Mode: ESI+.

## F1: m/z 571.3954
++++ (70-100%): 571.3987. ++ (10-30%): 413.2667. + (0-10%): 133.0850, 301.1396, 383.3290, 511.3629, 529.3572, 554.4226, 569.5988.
Tentative composition C33H56NaO6+. Retention time: 4.2 min.
Peaks:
301.1396 = C16H22NaO4+
413.2667 = C24H38NaO4+
571.3987 = C33H56NaO6+ precursor
Chance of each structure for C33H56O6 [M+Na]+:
CCCCCCCCC(=O)OC1CCC2(C)C(C1)CC(O)C1C2CC(O)C2(C)C(C(C)CCC(=O)O)CCC12 41%
not listed 59%

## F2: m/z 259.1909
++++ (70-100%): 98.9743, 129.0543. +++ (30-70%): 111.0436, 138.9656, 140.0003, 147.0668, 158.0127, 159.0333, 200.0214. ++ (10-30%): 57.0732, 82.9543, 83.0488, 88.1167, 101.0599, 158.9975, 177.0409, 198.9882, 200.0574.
C14H27O4+; most likely C14H26O4 as [M+H]+. No structure assigned. Retention time: 4.2 min.

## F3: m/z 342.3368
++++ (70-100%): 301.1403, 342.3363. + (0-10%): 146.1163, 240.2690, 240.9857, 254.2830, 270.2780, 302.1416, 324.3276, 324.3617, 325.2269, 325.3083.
Tentative composition C21H44NO2+. Retention time: 4.3 min.

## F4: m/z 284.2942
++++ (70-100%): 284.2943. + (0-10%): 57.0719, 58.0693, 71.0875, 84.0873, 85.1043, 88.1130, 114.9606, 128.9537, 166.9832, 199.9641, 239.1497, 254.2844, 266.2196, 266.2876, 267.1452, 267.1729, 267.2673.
C18H38NO+; most likely C18H37NO as [M+H]+. No structure assigned. Retention time: 4.3 min.

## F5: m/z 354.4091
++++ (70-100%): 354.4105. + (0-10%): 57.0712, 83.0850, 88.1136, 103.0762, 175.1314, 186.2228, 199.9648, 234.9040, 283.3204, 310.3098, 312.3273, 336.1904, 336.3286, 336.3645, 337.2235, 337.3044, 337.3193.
Tentative composition C24H52N+. Retention time: 4.4 min.

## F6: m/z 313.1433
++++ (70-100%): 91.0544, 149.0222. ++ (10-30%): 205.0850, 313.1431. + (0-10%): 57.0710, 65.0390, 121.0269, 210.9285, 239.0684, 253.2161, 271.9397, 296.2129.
Tentatively Benzyl butyl phthalate, CCCCOC(=O)c1ccccc1C(=O)OCc1ccccc1 or a related isomer (C19H20O4, [M+H]+). Class: Benzene and substituted derivatives. Retention time: 4.4 min.
Peaks:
91.0544 = C7H7+
149.0222 = C8H5O3+
205.0850 = C12H13O3+
313.1431 = C19H21O4+ precursor
Chance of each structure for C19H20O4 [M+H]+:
Benzyl butyl phthalate, CCCCOC(=O)c1ccccc1C(=O)OCc1ccccc1 51%
not listed 49%

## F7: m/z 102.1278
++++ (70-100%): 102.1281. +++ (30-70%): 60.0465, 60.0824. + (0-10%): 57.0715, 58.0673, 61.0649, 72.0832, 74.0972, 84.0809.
Tentative composition C6H16N+. Retention time: 4.5 min.

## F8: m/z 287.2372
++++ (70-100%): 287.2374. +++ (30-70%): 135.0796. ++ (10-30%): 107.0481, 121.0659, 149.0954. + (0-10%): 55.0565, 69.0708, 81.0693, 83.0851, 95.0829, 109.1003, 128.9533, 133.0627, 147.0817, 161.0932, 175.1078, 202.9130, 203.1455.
Tentative composition C20H31O+. This scan alone may not settle the call. Retention time: 4.6 min.
Peaks:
69.0708 = C5H9+
81.0693 = C6H9+
83.0851 = C6H11+
107.0481 = C7H7O+
109.1003 = C8H13+
135.0796 = C9H11O+
149.0954 = C10H13O+
287.2374 = C20H31O+ precursor
Chance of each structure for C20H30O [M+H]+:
14-Isopropylpodocarpa-8,11,13-trien-13-ol, CC(C)c1c(O)ccc2c1CCC1C(C)(C)CCCC21C 9%
7-Hydroxyerogorgiaene, CC(C)=CCCC(C)C1CCC(C)c2cc(O)c(C)cc21 7%
11-oxomiltiradiene, CC(C)C1=CC(=O)C2=C(CCC3C(C)(C)CCCC23C)C1 5%
not listed 79%

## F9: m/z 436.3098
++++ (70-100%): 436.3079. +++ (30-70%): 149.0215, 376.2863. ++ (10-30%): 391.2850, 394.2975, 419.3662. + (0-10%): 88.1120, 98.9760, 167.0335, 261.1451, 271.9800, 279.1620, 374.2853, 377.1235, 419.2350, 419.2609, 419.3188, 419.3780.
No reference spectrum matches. No formula scored well. Precursor loses C2H2O to 394.2975, C2H4O2 to 376.2863. Retention time: 4.6 min.

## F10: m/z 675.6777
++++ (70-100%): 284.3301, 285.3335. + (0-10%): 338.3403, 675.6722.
The ion is C44H87N2O2+. This scan alone may not settle the call. Retention time: 4.6 min.
Peaks:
284.3301 = C19H42N+
675.6722 = C44H87N2O2+ precursor

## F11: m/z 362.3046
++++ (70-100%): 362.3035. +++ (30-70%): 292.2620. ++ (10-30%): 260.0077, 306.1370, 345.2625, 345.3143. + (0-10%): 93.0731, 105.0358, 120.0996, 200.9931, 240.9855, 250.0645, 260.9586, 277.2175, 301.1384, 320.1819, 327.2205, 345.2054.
Tentative composition C23H40NO2+. Retention time: 4.6 min.
Peaks:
277.2175 = C18H29O2+
292.2620 = C19H34NO+
362.3035 = C23H40NO2+ precursor

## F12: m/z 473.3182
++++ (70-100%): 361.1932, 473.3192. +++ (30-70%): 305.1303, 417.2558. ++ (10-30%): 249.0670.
Tentative composition C29H46O3P+. Class: Benzene and substituted derivatives. Retention time: 4.6 min.
Peaks:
249.0670 = C13H14O3P+
305.1303 = C17H22O3P+
361.1932 = C21H30O3P+
417.2558 = C25H38O3P+
473.3192 = C29H46O3P+ precursor
Chance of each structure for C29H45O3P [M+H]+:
CC(C)(C)c1ccc(OP(C)(=O)Oc2ccc(C(C)(C)C)cc2C(C)(C)C)c(C(C)(C)C)c1 30%
bis(2,4-ditert-butylphenyl) methyl phosphite, COP(Oc1ccc(C(C)(C)C)cc1C(C)(C)C)Oc1ccc(C(C)(C)C)cc1C(C)(C)C 11%
Cc1cc(C(C)(C)C)c(OP(O)Oc2ccc(C(C)(C)C)cc2C(C)(C)C)c(C(C)(C)C)c1 4%
Cc1cc(C(C)(C)C)cc(C(C)(C)C)c1OP(O)Oc1ccc(C(C)(C)C)cc1C(C)(C)C 3%
not listed 52%

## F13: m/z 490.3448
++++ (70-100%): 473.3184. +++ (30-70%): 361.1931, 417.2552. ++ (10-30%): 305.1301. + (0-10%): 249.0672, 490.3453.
Tentative composition C29H49NO3P+. Class: Benzene and substituted derivatives. Retention time: 4.6 min.
Peaks:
249.0672 = C13H14O3P+
305.1301 = C17H22O3P+
361.1931 = C21H30O3P+
417.2552 = C25H38O3P+
473.3184 = C29H46O3P+
490.3453 = C29H49NO3P+ precursor
Chance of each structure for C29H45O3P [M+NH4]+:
bis(2,4-ditert-butylphenyl) methyl phosphite, COP(Oc1ccc(C(C)(C)C)cc1C(C)(C)C)Oc1ccc(C(C)(C)C)cc1C(C)(C)C 30%
CC(C)(C)c1ccc(OP(C)(=O)Oc2ccc(C(C)(C)C)cc2C(C)(C)C)c(C(C)(C)C)c1 11%
not listed 59%

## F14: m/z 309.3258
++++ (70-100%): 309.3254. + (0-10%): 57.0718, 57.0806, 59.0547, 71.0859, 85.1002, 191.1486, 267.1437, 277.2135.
Tentative composition C20H41N2+. Retention time: 4.6 min.
Peaks:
71.0859 = C5H11+
85.1002 = C6H13+
309.3254 = C20H41N2+ precursor

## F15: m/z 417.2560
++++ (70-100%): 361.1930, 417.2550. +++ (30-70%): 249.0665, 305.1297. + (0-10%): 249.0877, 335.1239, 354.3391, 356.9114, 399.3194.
C25H38O3P+; most likely C25H37O3P as [M+H]+. No structure assigned. Class: Benzene and substituted derivatives. Retention time: 4.7 min.
Peaks:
249.0665 = C13H14O3P+
305.1297 = C17H22O3P+
361.1930 = C21H30O3P+
417.2550 = C25H38O3P+ precursor
Chance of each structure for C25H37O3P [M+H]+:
CC(C)(C)c1ccc(OP(C)(=O)Oc2ccc(C(C)(C)C)cc2C(C)(C)C)cc1 (in silico) 8%
Cc1ccc(OP(O)Oc2ccc(C(C)(C)C)cc2C(C)(C)C)c(C(C)(C)C)c1 5%
Cc1cc(C(C)(C)C)ccc1OP(O)Oc1ccc(C(C)(C)C)cc1C(C)(C)C 4%
not listed 83%

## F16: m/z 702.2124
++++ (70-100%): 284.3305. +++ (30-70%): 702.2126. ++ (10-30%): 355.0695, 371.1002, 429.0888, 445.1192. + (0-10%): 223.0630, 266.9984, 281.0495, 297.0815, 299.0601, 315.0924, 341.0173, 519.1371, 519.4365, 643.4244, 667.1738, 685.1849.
Likely siloxane background ion. This scan alone may not settle the call. Retention time: 4.8 min.

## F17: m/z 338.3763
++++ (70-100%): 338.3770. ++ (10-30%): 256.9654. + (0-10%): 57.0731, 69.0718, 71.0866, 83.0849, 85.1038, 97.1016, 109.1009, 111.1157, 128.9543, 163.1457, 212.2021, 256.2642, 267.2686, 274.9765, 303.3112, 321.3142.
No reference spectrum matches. No formula scored well. By mass alone: 111.1157 C8H15+, 109.1009 C8H13+, 97.1016 C7H13+, 83.0849 C6H11+. Retention time: 4.8 min.

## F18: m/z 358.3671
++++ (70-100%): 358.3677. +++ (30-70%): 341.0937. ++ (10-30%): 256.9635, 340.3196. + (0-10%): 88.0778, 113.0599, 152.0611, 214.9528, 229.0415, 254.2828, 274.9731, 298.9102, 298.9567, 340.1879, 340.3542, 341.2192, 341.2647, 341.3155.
Tentative composition C22H48NO2+. Retention time: 4.9 min.

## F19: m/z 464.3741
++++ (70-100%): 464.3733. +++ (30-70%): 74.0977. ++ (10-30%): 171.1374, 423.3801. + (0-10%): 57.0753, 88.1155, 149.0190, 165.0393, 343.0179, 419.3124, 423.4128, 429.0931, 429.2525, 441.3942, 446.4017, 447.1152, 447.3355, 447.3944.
Tentative composition C28H50NO4+. This spectrum alone may not be enough to confirm it. Retention time: 5.0 min.

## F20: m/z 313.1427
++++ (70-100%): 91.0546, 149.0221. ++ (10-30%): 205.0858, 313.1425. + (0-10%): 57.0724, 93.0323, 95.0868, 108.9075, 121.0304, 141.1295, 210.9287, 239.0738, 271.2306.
Tentatively Benzyl butyl phthalate, CCCCOC(=O)c1ccccc1C(=O)OCc1ccccc1 or a related isomer (C19H20O4, [M+H]+). Class: Benzene and substituted derivatives. Retention time: 5.0 min.
Peaks:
91.0546 = C7H7+
149.0221 = C8H5O3+
205.0858 = C12H13O3+
313.1425 = C19H21O4+ precursor
Chance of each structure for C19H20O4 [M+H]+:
Benzyl butyl phthalate, CCCCOC(=O)c1ccccc1C(=O)OCc1ccccc1 50%
not listed 50%

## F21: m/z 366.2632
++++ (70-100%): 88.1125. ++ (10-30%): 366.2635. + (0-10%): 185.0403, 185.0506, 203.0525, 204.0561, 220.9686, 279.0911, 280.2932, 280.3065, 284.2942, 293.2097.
Tentative composition C21H36NO4+. This scan alone may not settle the call. Retention time: 5.0 min.
Peaks:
88.1125 = C5H14N+
366.2635 = C21H36NO4+ precursor

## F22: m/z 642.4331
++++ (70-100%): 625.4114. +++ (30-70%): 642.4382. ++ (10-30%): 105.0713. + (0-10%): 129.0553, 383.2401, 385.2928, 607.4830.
Tentative composition C38H60NO7+. Retention time: 5.0 min.
Peaks:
129.0553 = C6H9O3+
625.4114 = C38H57O7+
642.4382 = C38H60NO7+ precursor
Chance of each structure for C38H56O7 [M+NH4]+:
CCCCCCCCCCCCCCCC(=O)OCC(O)C1OC(c2ccc(C)cc2)OC2COC(c3ccc(C)cc3)OC21 (in silico) 10%
not listed 90%

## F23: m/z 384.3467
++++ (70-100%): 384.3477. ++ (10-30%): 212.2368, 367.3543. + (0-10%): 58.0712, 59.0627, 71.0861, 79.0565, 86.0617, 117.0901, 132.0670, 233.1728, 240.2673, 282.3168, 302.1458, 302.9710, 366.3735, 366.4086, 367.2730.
Tentative composition C23H46NO3+. Retention time: 5.1 min.

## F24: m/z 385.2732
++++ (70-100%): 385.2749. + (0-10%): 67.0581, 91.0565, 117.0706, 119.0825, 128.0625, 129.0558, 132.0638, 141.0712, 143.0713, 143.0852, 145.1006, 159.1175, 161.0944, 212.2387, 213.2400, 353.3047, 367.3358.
Tentative composition C25H37O3+. Retention time: 5.1 min.

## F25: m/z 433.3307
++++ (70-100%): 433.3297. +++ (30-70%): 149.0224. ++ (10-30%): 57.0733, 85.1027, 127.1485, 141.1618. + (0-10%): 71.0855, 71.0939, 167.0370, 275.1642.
C27H45O4+; most likely C27H44O4 as [M+H]+. No structure assigned. Retention time: 5.1 min.
Peaks:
71.0855 = C5H11+
127.1485 = C9H19+
149.0224 = C8H5O3+
275.1642 = C17H23O3+
433.3297 = C27H45O4+ precursor
Chance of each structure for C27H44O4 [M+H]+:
2-O-decyl 1-O-nonyl benzene-1,2-dicarboxylate, CCCCCCCCCCOC(=O)c1ccccc1C(=O)OCCCCCCCCC 30%
CC(C)CCCCCCCOC(=O)c1ccccc1C(=O)OCCCCCCC(C)C 3%
CC(CCCOC(=O)c1ccccc1C(=O)OCCC(C)CC(C)(C)C)CC(C)(C)C (in silico) 3%
not listed 64%

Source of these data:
Organism: Homo sapiens
Sample metadata: genotype: GCKR knockdown; medium: delipidated serum DMEM; material: cells; treatment: oleic acid; strain: Huh7 Lok cell line; method: QTOF positive mode; dose: 200 uM; time: 24 h
Study: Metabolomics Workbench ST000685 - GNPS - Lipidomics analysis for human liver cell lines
Tags: Metabolomics Workbench, ST000685, MS analysis
